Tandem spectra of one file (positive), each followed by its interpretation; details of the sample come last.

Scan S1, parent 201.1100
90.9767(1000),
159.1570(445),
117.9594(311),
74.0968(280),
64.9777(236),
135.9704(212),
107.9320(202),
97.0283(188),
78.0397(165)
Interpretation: Not annotated. Retention 259 s.

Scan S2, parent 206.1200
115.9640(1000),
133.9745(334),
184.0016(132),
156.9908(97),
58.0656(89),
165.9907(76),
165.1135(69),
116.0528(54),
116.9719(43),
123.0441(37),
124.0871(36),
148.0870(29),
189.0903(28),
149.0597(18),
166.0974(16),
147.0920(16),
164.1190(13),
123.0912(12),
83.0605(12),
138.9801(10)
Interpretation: Small ions: 58.0656 C3H8N+. Retention 228 s.

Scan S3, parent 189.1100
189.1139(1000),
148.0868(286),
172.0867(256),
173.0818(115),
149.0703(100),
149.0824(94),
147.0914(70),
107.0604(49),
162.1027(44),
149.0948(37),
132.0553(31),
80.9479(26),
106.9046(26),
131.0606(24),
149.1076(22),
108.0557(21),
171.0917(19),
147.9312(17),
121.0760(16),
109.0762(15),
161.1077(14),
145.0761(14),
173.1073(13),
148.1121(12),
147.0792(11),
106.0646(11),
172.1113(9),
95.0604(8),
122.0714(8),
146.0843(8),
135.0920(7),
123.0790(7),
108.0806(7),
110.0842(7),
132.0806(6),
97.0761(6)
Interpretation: Small ions: 121.0760 C7H9N2+, 109.0762 C6H9N2+, 108.0557 C5H6N3+, 107.0604 C6H7N2+. Retention 347 s.

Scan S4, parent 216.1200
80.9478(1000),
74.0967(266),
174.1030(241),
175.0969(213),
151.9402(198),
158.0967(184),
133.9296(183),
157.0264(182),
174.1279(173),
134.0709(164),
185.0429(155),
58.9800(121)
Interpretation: Small ions: 134.0709 C7H8N3+, 74.0967 C4H12N+. Retention 211 s.

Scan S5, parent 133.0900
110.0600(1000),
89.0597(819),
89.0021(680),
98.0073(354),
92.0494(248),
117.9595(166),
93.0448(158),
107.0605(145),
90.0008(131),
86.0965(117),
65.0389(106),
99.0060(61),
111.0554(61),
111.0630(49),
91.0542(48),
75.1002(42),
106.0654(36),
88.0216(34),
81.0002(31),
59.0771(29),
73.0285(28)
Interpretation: Small ions: 92.0494 C6H6N+, 65.0389 C5H5+. Retention 346 s.

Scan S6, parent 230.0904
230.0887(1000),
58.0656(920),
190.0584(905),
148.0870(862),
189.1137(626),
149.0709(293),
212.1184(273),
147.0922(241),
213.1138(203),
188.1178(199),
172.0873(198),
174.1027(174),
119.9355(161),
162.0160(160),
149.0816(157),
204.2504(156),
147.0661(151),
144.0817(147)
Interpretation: Tentative composition C10H13N3NaO2+. Another ion of the same compound would help confirm this. Retention 344 s.
Assigned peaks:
- m/z 230.0887 precursor
- m/z 190.0584 C7H9N3NaO2+
- m/z 172.0873 C10H10N3+
- m/z 149.0709 C8H9N2O+
- m/z 148.0870 C8H10N3+
- m/z 147.0922 C9H11N2+
- m/z 144.0817 C10H10N+
- m/z 58.0656 C3H8N+

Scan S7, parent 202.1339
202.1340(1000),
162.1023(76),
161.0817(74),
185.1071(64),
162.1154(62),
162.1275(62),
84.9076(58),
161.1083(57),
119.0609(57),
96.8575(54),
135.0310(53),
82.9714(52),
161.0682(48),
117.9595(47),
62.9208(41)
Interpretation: Tentative composition C12H16N3+. Retention 262 s.

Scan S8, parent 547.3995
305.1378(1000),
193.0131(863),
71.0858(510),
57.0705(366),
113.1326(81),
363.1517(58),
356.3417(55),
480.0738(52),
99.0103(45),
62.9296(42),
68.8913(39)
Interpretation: Likely formula C33H54O6 ([M+H]+, ion C33H55O6+). Retention 225 s.
Ranked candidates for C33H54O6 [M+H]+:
- Tris(2-ethylhexyl)trimellitate, CCCCC(CC)COC(=O)c1ccc(C(=O)OCC(CC)CCCC)c(C(=O)OCC(CC)CCCC)c1, p=0.30
- tris(6-methylheptyl) benzene-1,2,4-tricarboxylate, CC(C)CCCCCOC(=O)c1ccc(C(=O)OCCCCCC(C)C)c(C(=O)OCCCCCC(C)C)c1, p=0.12
- trioctyl benzene-1,2,4-tricarboxylate, CCCCCCCCOC(=O)c1ccc(C(=O)OCCCCCCCC)c(C(=O)OCCCCCCCC)c1, p=0.11
- tris(2-ethylhexyl) benzene-1,2,3-tricarboxylate, CCCCC(CC)COC(=O)c1cccc(C(=O)OCC(CC)CCCC)c1C(=O)OCC(CC)CCCC, p=0.04
- tris(6-methylheptyl) benzene-1,2,3-tricarboxylate, CC(C)CCCCCOC(=O)c1cccc(C(=O)OCCCCCC(C)C)c1C(=O)OCCCCCC(C)C, p=0.04
- none of these, p=0.39
Assigned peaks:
- m/z 305.1378 C17H21O5+
- m/z 193.0131 C9H5O5+
- m/z 113.1326 C8H17+
- m/z 71.0858 C5H11+
- m/z 57.0705 C4H9+

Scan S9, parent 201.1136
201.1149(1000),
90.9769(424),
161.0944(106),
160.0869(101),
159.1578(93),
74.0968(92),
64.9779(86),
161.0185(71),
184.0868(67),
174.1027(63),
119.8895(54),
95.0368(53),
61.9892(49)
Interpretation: Tentative composition C11H13N4+. This spectrum alone may not be enough to confirm it. Retention 313 s.

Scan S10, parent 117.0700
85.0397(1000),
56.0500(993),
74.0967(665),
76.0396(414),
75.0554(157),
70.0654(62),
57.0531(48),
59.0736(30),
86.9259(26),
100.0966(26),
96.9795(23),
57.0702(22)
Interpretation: No annotation. Retention 285 s.

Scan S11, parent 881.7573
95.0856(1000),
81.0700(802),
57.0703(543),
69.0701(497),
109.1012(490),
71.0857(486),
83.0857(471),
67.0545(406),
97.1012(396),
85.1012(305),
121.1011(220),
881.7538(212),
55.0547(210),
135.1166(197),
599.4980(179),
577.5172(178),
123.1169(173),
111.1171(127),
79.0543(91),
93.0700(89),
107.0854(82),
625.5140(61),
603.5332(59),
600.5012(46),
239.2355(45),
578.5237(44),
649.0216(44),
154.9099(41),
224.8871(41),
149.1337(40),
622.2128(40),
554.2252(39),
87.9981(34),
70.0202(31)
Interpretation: Likely formula C55H102O6 ([M+Na]+, ion C55H102NaO6+). Retention 342 s.
Assigned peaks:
- m/z 881.7538 precursor
- m/z 625.5140 C39H70NaO4+
- m/z 135.1166 C10H15+
- m/z 123.1169 C9H15+
- m/z 121.1011 C9H13+
- m/z 111.1171 C8H15+
- m/z 109.1012 C8H13+
- m/z 107.0854 C8H11+
- m/z 97.1012 C7H13+
- m/z 95.0856 C7H11+
- m/z 93.0700 C7H9+
- m/z 85.1012 C6H13+
- m/z 83.0857 C6H11+
- m/z 81.0700 C6H9+
- m/z 79.0543 C6H7+
- m/z 71.0857 C5H11+
- m/z 69.0701 C5H9+
- m/z 67.0545 C5H7+
- m/z 57.0703 C4H9+
- m/z 55.0547 C4H7+

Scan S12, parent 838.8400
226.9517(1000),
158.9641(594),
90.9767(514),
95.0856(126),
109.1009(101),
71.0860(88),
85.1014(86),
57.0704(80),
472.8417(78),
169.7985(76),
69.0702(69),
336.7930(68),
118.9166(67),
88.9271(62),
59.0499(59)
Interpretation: Small ions: 109.1009 C8H13+, 95.0856 C7H11+, 85.1014 C6H13+, 71.0860 C5H11+, 69.0702 C5H9+, 57.0704 C4H9+. Retention 343 s.

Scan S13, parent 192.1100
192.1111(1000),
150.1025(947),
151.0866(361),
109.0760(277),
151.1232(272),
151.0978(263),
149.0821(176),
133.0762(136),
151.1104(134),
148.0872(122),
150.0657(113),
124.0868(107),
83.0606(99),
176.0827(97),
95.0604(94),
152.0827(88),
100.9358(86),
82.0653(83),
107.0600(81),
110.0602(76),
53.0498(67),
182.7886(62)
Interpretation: Small ions: 151.0978 C7H11N4+, 150.1025 C8H12N3+, 149.0821 C7H9N4+, 124.0868 C6H10N3+, 110.0602 C6H8NO+, 109.0760 C6H9N2+, 95.0604 C5H7N2+, 83.0606 C4H7N2+, 82.0653 C5H8N+. Retention 333 s.

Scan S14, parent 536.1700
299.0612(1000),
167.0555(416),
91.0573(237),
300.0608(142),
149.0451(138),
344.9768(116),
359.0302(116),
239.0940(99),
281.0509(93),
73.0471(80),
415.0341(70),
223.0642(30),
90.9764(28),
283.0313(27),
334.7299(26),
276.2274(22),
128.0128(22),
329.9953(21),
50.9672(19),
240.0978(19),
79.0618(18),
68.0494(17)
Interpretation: Likely siloxane background ion. Retention 219 s.

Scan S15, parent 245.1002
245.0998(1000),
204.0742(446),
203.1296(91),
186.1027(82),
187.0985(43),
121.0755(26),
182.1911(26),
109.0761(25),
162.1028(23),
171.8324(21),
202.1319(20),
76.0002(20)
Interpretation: Small ions: 121.0755 C7H9N2+, 109.0761 C6H9N2+. Retention 346 s.

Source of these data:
Acquired on: Q Exactive
Run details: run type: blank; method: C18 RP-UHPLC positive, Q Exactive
Study: cheese cultures - Jan 2018
Tags: cheese, bacteria, fungi, untargeted
